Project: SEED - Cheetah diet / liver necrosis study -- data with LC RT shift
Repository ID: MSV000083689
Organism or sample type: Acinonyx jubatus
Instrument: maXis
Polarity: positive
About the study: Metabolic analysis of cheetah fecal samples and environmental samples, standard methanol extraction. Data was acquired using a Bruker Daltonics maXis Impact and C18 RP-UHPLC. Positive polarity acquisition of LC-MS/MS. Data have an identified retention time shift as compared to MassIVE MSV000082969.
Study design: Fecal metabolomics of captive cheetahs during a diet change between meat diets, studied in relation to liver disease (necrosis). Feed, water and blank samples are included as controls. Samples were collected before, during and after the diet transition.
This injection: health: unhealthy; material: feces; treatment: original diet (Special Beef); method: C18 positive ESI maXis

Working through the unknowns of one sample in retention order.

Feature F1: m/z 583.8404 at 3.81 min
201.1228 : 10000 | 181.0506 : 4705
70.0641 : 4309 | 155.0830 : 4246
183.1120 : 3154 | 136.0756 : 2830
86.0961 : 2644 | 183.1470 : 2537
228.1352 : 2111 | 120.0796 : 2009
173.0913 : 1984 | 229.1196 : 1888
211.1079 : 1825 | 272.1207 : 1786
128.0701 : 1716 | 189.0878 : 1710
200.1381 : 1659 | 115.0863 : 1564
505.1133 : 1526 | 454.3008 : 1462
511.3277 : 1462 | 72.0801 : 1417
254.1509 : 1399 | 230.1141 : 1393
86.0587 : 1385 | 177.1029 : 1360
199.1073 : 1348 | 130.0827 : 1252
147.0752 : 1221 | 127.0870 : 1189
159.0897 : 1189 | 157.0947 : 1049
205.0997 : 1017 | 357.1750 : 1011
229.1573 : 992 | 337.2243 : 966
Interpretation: Low-mass fragments fit 115.0863 C5H11N2O+, 86.0961 C5H12N+, 86.0587 C4H8NO+, 72.0801 C4H10N+, 70.0641 C4H8N+. Commonly read as 86.0961 (leucine or isoleucine immonium), 70.0641 (proline immonium), though other structures fit.

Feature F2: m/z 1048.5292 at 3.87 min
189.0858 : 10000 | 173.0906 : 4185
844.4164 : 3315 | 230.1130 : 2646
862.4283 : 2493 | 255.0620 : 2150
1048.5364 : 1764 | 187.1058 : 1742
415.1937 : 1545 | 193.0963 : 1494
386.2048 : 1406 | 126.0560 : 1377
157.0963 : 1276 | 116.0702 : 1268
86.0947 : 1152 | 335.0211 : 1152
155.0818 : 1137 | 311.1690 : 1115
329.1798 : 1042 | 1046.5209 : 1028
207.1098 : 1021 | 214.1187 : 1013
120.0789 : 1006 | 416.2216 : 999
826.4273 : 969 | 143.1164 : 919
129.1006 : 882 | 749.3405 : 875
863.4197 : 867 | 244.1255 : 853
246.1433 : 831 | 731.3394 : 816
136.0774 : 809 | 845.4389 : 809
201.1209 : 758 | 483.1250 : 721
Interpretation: Low-mass fragments fit 116.0702 C5H10NO2+, 86.0947 C5H12N+.

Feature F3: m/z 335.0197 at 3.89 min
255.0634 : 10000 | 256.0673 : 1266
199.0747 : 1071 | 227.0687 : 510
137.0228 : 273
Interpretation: Likely formula C15H10O7S ([M+H]+, ion C15H11O7S+). A better scan would help confirm this. Estimated probability 0.91.
Assigned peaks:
255.0634 C15H11O4+ (loss of SO3)
227.0687 C14H11O3+ (loss of CO4S)
199.0747 C13H11O2+ (loss of C2O5S)
Possible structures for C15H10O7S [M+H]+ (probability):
0.08 Daidzein 4'-sulfate, O=c1c(-c2ccc(OS(=O)(=O)O)cc2)coc2cc(O)ccc12
0.04 [3-(4-hydroxyphenyl)-4-oxochromen-7-yl] hydrogen sulfate, O=c1c(-c2ccc(O)cc2)coc2cc(OS(=O)(=O)O)ccc12
0.88 something else

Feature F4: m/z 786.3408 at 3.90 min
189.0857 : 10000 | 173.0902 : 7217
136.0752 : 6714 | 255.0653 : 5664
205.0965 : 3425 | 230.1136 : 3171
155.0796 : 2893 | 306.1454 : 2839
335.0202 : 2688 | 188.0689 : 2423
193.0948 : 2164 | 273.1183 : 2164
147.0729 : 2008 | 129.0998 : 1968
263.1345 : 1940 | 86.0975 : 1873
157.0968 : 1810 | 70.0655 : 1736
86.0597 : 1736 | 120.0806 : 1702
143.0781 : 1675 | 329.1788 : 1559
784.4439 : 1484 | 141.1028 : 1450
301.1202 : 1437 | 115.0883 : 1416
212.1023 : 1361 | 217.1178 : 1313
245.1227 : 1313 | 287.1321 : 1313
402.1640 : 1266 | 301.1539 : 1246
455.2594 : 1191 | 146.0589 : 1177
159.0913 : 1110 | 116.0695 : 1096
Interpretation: Low-mass fragments fit 116.0695 C5H10NO2+, 86.0975 C5H12N+, 86.0597 C4H8NO+, 70.0655 C4H8N+. Commonly read as 86.0975 (leucine or isoleucine immonium), 70.0655 (proline immonium), though other structures fit.

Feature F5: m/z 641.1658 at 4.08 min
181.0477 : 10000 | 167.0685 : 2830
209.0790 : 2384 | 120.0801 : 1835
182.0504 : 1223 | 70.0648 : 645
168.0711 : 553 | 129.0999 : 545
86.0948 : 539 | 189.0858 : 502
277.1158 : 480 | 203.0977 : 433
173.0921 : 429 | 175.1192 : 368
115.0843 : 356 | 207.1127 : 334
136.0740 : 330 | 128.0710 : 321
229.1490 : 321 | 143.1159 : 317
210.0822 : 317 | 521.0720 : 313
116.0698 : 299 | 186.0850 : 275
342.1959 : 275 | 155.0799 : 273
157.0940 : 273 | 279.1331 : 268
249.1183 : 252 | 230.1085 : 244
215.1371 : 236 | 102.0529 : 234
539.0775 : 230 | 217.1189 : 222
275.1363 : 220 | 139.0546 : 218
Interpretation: Low-mass fragments fit 86.0948 C5H12N+, 70.0648 C4H8N+.

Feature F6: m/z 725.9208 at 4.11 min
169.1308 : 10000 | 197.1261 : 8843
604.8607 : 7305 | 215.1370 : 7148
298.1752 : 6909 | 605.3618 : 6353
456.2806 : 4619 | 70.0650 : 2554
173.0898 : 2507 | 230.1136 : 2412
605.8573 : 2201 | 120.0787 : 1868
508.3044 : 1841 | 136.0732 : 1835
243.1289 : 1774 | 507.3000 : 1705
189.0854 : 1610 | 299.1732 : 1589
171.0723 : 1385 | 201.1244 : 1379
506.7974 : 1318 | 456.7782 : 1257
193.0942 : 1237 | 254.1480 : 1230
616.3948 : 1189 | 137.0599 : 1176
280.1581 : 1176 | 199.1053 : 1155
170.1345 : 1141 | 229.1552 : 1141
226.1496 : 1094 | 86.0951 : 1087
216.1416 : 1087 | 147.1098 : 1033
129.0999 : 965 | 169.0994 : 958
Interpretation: Low-mass fragments fit 86.0951 C5H12N+, 70.0650 C4H8N+. Commonly read as 70.0650 (proline immonium), though other structures fit.

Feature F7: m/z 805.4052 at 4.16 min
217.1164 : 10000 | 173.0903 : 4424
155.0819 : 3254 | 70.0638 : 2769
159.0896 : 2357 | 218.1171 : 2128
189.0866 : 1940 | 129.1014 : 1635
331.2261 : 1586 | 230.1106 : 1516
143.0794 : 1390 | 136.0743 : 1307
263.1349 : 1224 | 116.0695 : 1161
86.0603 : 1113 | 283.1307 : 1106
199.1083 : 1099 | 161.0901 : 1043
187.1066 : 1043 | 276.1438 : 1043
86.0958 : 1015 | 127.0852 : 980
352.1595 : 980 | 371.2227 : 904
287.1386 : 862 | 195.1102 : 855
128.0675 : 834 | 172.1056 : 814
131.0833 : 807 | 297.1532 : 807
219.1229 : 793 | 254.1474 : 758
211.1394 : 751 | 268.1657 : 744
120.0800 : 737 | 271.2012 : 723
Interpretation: Low-mass fragments fit 161.0901 C6H13N2O3+, 116.0695 C5H10NO2+, 86.0958 C5H12N+, 86.0603 C4H8NO+, 70.0638 C4H8N+. Commonly read as 70.0638 (proline immonium), though other structures fit.

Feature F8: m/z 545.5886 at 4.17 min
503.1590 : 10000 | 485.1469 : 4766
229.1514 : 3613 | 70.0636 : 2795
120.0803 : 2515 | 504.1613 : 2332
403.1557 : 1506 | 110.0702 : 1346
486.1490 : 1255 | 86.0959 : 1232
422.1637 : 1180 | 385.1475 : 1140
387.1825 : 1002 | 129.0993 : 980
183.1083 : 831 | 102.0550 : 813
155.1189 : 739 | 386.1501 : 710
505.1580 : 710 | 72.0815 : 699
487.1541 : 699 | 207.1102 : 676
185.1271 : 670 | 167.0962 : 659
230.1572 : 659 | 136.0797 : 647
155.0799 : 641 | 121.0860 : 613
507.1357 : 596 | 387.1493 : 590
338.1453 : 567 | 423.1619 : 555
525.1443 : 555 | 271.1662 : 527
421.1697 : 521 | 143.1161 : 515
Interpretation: Low-mass fragments fit 155.1189 C8H15N2O+, 102.0550 C4H8NO2+, 86.0959 C5H12N+, 72.0815 C4H10N+, 70.0636 C4H8N+. Commonly read as 70.0636 (proline immonium), though other structures fit.
